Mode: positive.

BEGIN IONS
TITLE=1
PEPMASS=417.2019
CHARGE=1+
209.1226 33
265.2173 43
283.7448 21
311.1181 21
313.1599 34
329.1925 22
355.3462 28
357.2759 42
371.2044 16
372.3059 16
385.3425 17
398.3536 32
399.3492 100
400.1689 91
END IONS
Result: Ion formula probably C22H29N2O6+. This ion alone may not settle the call. Much of the strong signal is not assigned to this ion. Retention 382 s.

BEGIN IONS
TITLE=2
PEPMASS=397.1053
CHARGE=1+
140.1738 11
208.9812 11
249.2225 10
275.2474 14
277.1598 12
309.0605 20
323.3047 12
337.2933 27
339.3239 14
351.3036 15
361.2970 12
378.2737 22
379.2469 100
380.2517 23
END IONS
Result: Ion formula probably C20H22KO6+. This ion alone may not settle the call. Much of the strong signal is not assigned to this ion. Retention 389 s.

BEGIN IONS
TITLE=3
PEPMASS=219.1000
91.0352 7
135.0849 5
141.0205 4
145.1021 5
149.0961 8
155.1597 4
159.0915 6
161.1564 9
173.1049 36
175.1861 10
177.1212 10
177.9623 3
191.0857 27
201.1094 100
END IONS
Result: Composition C13H15O3+; not identified further. A better scan would help confirm this. Much of the strong signal is not assigned to this ion. Retention 404 s.

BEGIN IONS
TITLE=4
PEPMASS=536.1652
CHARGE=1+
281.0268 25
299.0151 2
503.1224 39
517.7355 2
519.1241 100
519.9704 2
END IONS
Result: Reads as siloxane background ion. A better scan would help confirm this. (p = 0.93). Retention 409 s.

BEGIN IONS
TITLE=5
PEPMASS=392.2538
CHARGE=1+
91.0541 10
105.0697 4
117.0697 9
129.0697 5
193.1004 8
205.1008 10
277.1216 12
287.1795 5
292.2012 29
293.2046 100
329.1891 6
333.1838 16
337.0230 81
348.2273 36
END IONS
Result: Small ions: 117.0697 C9H9+, 91.0541 C7H7+. Retention 423 s.

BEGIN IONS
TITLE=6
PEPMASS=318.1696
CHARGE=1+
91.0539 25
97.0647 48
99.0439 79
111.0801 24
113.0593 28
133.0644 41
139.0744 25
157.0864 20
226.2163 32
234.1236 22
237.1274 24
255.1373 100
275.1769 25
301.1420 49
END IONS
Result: Ion C18H24NO4+, likely [M+NH4]+ of C18H20O4; structure open. (p = 0.83). Retention 436 s.

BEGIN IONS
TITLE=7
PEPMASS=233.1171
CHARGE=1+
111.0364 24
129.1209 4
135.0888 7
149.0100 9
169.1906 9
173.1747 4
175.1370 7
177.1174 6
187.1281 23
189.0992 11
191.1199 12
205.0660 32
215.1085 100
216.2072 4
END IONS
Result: Ion C14H17O3+, likely [M+H]+ of C14H16O3; structure open. Much of the strong signal is not assigned to this ion. Retention 439 s.

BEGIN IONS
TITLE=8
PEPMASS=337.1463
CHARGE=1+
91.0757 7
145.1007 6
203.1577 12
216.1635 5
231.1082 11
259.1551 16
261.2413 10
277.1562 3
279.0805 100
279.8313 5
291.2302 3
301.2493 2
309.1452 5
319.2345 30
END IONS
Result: Small ions: 145.1007 C11H13+, 91.0757 C4H11O2+. Retention 449 s.

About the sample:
Source: Homo sapiens
Acquired on: LTQ Orbitrap Velos
Extract: MPLEx chloroform/methanol, lipid phase
Treatment: icMERS-CoV infection
Time: 0 h
Method: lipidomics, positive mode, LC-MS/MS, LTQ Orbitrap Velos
Material: primary human airway epithelial cells
Data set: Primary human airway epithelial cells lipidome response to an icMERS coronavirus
